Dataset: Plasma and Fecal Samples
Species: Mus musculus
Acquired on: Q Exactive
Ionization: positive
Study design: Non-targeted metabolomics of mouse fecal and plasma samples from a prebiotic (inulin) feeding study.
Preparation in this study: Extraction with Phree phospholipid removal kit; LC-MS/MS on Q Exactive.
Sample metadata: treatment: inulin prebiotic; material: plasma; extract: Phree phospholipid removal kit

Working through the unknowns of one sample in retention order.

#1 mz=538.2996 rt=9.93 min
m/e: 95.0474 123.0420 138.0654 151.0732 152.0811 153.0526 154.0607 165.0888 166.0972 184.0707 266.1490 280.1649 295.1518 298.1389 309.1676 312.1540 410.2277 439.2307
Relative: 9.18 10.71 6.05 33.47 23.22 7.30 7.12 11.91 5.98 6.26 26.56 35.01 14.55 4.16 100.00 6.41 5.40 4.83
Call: Formula candidates: C26H45NNaO9+, score 0.24.

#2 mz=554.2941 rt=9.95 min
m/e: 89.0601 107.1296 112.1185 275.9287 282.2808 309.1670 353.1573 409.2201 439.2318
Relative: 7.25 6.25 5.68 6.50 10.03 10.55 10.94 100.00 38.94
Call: Formula candidates: C32H44NO5S+, score 0.71. If right, neutral C32H43NO5S, [M+H]+. Assuming C32H44NO5S+: fragments: 439.2318 C27H35O3S+, 409.2201 C26H33O2S+, 353.1573 C22H25O2S+, 309.1670 C21H25S+, 282.2808 C18H36NO+.

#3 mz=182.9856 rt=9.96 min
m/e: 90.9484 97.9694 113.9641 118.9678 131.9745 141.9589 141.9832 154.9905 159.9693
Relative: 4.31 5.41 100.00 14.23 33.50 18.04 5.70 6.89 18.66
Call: Reads as inorganic or metal-containing ion.

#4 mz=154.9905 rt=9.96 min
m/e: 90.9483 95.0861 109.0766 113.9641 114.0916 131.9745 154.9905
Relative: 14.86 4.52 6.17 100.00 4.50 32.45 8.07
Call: Likely iron adduct ion: FeC4H7N2O+.

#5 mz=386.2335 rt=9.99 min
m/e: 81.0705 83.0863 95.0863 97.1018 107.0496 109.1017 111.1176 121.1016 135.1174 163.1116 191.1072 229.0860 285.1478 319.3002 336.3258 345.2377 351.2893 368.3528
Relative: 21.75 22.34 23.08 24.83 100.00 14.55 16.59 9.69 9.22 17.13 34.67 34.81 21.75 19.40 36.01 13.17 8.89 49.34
ion: [C6H9+] [C6H11+] [C7H11+] [C7H13+] [C7H7O+] [C8H13+] [C8H15+] [C9H13+] [C10H15+] [C11H15O+] [C12H15O2+ (C11H17NO2 lost)] [C14H13O3+ (C9H19NO lost)] - - - - - -
Call: C23H32NO4+; most likely C23H28O4 as [M+NH4]+. No structure assigned.

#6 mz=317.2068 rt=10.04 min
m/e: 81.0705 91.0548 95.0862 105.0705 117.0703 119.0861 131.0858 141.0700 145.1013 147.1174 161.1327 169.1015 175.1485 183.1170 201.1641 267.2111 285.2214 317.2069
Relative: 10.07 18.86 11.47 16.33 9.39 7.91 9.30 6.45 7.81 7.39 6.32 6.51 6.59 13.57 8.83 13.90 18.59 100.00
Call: Low-mass fragments fit 169.1015 C13H13+, 147.1174 C11H15+, 131.0858 C10H11+, 119.0861 C9H11+, 117.0703 C9H9+, 105.0705 C8H9+, 95.0862 C7H11+, 91.0548 C7H7+, 81.0705 C6H9+. Often a marker: 91.0548 (benzyl or tropylium); isomers are possible.

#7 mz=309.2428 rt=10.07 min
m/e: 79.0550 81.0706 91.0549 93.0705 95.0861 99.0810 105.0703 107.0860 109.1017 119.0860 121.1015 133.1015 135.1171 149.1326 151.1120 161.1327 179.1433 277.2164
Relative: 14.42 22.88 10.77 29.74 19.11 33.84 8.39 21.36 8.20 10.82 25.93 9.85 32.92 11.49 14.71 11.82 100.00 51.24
ion: [C6H7+] [C6H9+] [C7H7+] [C7H9+] [C7H11+] [C6H11O+] [C8H9+] [C8H11+] [C8H13+] [C9H11+ (C10H22O3 lost)] [C9H13+ (C10H20O3 lost)] [C10H13+ (C9H20O3 lost)] [C10H15+ (C9H18O3 lost)] [C11H17+ (C8H16O3 lost)] [C10H15O+ (C9H18O2 lost)] [C12H17+ (C7H16O3 lost)] [C12H19O+ (C7H14O2 lost)] [C18H29O2+ (CH4O lost)]
Call: A weak lead: FA 18:3;O methyl ester, C19H32O3, [M+H]+.

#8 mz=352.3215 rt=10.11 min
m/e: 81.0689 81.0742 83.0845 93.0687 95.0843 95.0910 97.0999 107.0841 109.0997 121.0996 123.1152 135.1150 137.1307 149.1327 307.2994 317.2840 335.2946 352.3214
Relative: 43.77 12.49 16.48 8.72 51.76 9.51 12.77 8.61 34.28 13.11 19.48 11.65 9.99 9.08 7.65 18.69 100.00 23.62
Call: Composition C22H42NO2+; not identified further. This scan alone may not settle the call.

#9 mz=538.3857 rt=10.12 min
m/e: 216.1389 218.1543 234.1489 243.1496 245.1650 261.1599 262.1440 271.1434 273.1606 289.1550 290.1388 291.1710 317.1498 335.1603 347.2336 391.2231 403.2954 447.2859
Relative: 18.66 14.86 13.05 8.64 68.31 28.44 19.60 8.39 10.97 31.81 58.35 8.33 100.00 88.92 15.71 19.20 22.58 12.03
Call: Formula candidates: C29H52N3O6+, score 0.15.

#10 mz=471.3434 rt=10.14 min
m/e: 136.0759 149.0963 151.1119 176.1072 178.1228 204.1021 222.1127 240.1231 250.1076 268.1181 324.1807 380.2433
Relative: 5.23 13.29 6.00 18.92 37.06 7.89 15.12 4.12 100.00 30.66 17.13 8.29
ion: [C8H10NO+] [C10H13O+] [C10H15O+] [C11H14NO+] [C11H16NO+] [C12H14NO2+] [C12H16NO3+] [C12H18NO4+] [C13H16NO4+] - - -
Call: Best ion formula, uncertain: C25H47N2O6+. This ion alone may not settle the call.

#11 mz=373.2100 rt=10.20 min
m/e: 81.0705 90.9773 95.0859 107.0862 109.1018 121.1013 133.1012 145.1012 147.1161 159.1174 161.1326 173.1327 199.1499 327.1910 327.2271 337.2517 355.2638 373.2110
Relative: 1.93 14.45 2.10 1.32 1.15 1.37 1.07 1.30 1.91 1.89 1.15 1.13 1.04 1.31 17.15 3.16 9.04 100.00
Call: Best ion formula, uncertain: C16H29N4O6+. The call may need more than this one scan.

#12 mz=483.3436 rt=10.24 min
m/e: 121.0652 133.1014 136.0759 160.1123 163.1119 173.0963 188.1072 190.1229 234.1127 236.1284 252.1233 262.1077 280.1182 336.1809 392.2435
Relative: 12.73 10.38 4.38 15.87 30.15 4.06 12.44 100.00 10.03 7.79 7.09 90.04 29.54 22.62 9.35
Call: Formula candidates: C26H47N2O6+, score 0.56. If right, neutral C26H43NO6, [M+NH4]+. Assuming C26H47N2O6+: fragment formulas: 262.1077 C14H16NO4+, 252.1233 C13H18NO4+, 236.1284 C13H18NO3+, 234.1127 C13H16NO3+, 190.1229 C12H16NO+, 188.1072 C12H14NO+, 173.0963 C12H13O+, 163.1119 C11H15O+, 160.1123 C11H14N+, 136.0759 C8H10NO+, 133.1014 C10H13+, 121.0652 C8H9O+.

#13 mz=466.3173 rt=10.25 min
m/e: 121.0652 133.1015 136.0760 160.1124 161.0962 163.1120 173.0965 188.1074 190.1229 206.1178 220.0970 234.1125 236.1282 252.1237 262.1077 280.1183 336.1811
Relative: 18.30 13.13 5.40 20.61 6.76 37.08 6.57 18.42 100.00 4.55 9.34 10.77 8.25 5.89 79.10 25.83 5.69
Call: Formula candidates: C26H44NO6+, score 0.81. Assuming C26H44NO6+: fragments: 336.1811 C18H26NO5+, 280.1183 C14H18NO5+, 252.1237 C13H18NO4+, 236.1282 C13H18NO3+, 234.1125 C13H16NO3+, 220.0970 C12H14NO3+, 206.1178 C12H16NO2+, 190.1229 C12H16NO+, 188.1074 C12H14NO+, 173.0965 C12H13O+, 163.1120 C11H15O+, 161.0962 C11H13O+, 160.1124 C11H14N+, 136.0760 C8H10NO+, 133.1015 C10H13+, 121.0652 C8H9O+.

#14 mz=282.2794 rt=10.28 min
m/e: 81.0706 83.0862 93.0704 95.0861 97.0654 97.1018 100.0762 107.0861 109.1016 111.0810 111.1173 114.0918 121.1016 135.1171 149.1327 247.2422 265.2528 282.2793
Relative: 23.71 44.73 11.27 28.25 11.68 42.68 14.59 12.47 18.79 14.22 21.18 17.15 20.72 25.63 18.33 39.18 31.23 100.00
ion: [C6H9+] [C6H11+ (C12H25NO lost)] [C7H9+ (C11H27NO lost)] [C7H11+ (C11H25NO lost)] [C6H9O+ (C12H27N lost)] [C7H13+ (C11H23NO lost)] [C5H10NO+ (C13H26 lost)] [C8H11+ (C10H25NO lost)] [C8H13+ (C10H23NO lost)] [C7H11O+ (C11H25N lost)] [C8H15+ (C10H21NO lost)] [C6H12NO+ (C12H24 lost)] [C9H13+ (C9H23NO lost)] [C10H15+ (C8H21NO lost)] [C11H17+ (C7H19NO lost)] [C18H31+ (H2O + NH3 lost)] [C18H33O+ (NH3 lost)] [C18H36NO+ precursor]
Call: A weak lead: FA 18:1 amide, C18H35NO, [M+H]+.

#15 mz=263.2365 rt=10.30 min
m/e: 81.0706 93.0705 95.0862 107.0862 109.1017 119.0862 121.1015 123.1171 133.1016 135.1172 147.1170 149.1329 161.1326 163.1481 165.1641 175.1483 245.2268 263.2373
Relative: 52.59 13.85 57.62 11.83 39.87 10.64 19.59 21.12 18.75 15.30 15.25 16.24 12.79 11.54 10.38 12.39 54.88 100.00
ion: [C6H9+ (C12H22O lost)] [C7H9+ (C11H22O lost)] [C7H11+ (C11H20O lost)] [C8H11+ (C10H20O lost)] [C8H13+ (C10H18O lost)] [C9H11+ (C9H20O lost)] [C9H13+ (C9H18O lost)] [C9H15+ (C9H16O lost)] [C10H13+ (C8H18O lost)] [C10H15+ (C8H16O lost)] [C11H15+ (C7H16O lost)] [C11H17+ (C7H14O lost)] [C12H17+ (C6H14O lost)] [C12H19+ (C6H12O lost)] [C12H21+ (C6H10O lost)] [C13H19+ (C5H12O lost)] [C18H29+ (H2O lost)] [C18H31O+ precursor]
Call: Composition C18H31O+; not identified further. Likely class: Fatty Acyls.

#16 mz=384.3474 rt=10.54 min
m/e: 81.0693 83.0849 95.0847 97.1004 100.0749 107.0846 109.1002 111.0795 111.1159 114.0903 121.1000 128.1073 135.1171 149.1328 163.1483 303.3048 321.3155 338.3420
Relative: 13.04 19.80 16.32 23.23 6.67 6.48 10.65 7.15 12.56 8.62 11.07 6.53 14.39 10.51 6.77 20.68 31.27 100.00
ion: [C6H9+] [C6H11+] - - - - - - - - - [C7H14NO+] [C10H15+] [C11H17+] [C12H19+] [C22H39+ (CH7NO3 lost)] [C22H41O+ (CH5NO2 lost)] [C22H44NO+ (CH2O2 lost)]
Call: C23H46NO3+; most likely C23H45NO3 as [M+H]+. No structure assigned. This scan alone may not settle the call.

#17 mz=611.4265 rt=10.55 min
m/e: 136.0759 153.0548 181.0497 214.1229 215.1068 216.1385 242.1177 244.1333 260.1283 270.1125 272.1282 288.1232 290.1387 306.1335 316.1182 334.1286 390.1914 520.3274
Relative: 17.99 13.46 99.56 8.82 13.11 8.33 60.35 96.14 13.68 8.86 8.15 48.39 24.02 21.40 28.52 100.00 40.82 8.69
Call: Low-mass fragments fit 136.0759 C8H10NO+. Often a marker: 136.0759 (tyrosine immonium); isomers are possible.

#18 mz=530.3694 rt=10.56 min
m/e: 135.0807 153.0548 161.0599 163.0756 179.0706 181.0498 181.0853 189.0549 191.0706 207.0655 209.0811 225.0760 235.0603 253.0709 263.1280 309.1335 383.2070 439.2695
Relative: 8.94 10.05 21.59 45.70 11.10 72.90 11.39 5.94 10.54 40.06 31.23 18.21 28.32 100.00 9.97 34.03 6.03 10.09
ion: [C9H11O+] [C8H9O3+] [C10H9O2+] [C10H11O2+] [C10H11O3+] [C9H9O4+] - [C11H9O3+] [C11H11O3+] [C11H11O4+] [C11H13O4+] [C11H13O5+] [C12H11O5+] [C12H13O6+] [C15H19O4+] - - -
Call: C28H52NO8+; most likely C28H48O8 as [M+NH4]+. No structure assigned.

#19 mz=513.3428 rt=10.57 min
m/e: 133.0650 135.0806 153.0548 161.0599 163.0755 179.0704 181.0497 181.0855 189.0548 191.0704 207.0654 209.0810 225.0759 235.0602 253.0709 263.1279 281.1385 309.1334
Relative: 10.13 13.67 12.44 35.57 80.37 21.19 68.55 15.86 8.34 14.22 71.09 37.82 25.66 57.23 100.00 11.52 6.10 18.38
ion: [C9H9O+] [C9H11O+] [C8H9O3+] [C10H9O2+] [C10H11O2+] [C10H11O3+] [C9H9O4+] - [C11H9O3+] [C11H11O3+] [C11H11O4+] [C11H13O4+] [C11H13O5+] [C12H11O5+] [C12H13O6+] [C15H19O4+] [C15H21O5+] -
Call: C28H49O8+; most likely C28H48O8 as [M+H]+. No structure assigned.

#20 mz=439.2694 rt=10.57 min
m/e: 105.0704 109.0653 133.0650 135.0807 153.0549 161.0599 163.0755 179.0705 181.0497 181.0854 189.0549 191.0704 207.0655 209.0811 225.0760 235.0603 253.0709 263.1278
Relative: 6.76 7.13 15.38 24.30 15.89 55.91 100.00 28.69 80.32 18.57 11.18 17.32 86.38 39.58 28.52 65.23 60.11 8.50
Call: Formula candidates: C24H39O7+, score 0.85. If right, neutral C24H38O7, [M+H]+. Assuming C24H39O7+: fragments: 263.1278 C15H19O4+, 253.0709 C12H13O6+, 235.0603 C12H11O5+, 225.0760 C11H13O5+, 209.0811 C11H13O4+, 207.0655 C11H11O4+, 191.0704 C11H11O3+, 189.0549 C11H9O3+, 181.0497 C9H9O4+, 179.0705 C10H11O3+, 163.0755 C10H11O2+, 161.0599 C10H9O2+, 153.0549 C8H9O3+, 135.0807 C9H11O+, 133.0650 C9H9O+, 109.0653 C7H9O+, 105.0704 C8H9+.

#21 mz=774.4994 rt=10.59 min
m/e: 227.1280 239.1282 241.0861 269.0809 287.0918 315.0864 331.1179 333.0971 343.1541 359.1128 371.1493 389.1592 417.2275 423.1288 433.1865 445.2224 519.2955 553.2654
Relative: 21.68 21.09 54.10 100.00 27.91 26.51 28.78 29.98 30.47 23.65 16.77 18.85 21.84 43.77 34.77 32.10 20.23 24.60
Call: No annotation.

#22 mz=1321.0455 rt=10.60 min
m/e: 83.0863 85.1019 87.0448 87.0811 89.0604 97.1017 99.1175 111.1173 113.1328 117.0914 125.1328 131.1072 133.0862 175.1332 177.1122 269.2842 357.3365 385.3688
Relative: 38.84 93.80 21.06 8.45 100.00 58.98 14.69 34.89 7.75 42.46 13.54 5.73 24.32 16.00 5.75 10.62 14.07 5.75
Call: Low-mass fragments fit 133.0862 C6H13O3+, 131.1072 C7H15O2+, 125.1328 C9H17+, 117.0914 C6H13O2+, 113.1328 C8H17+, 111.1173 C8H15+, 99.1175 C7H15+, 97.1017 C7H13+, 89.0604 C4H9O2+, 87.0811 C5H11O+, 87.0448 C4H7O2+, 85.1019 C6H13+, 83.0863 C6H11+. Often a marker: 133.0862 (polyethylene glycol unit), 89.0604 (polyethylene glycol unit); isomers are possible.

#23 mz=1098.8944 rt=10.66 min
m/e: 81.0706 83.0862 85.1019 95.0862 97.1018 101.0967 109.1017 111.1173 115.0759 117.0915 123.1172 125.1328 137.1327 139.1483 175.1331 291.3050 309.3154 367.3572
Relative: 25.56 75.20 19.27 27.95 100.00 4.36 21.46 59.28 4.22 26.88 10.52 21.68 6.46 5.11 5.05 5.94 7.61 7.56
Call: Low-mass fragments fit 139.1483 C10H19+, 137.1327 C10H17+, 125.1328 C9H17+, 123.1172 C9H15+, 117.0915 C6H13O2+, 111.1173 C8H15+, 109.1017 C8H13+, 97.1018 C7H13+, 95.0862 C7H11+, 85.1019 C6H13+, 83.0862 C6H11+, 81.0706 C6H9+.

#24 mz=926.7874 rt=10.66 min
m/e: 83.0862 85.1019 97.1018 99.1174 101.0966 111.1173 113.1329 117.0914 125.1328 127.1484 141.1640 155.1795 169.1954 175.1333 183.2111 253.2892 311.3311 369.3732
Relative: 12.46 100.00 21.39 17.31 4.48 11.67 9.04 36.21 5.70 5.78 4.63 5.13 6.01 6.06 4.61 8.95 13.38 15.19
ion: [C6H11+] [C6H13+] [C7H13+] [C7H15+] [C6H13O+] [C8H15+] [C8H17+] [C6H13O2+] [C9H17+] [C9H19+] [C10H21+] [C11H23+] [C12H25+] [C9H19O3+] [C13H27+] [C18H37+] [C21H43O+] [C24H49O2+]
Call: Best ion formula, uncertain: C51H108NO12+.
Candidates for C51H104O12 [M+NH4]+, with the chance of each: CCCCCCCCCCCCCCCCCCOCC(C)OCC(C)OCC(C)OCC(C)OCC(C)OCC(C)OCC(C)OCC(C)OCC(C)OCC(C)OCC(C)O (in silico), p=0.16 | none of these, p=0.84

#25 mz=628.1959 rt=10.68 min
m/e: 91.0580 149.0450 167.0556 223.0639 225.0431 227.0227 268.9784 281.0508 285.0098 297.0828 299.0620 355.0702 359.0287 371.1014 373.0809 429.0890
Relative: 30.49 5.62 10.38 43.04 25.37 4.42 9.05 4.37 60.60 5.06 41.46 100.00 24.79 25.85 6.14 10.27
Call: Reads as siloxane background ion.
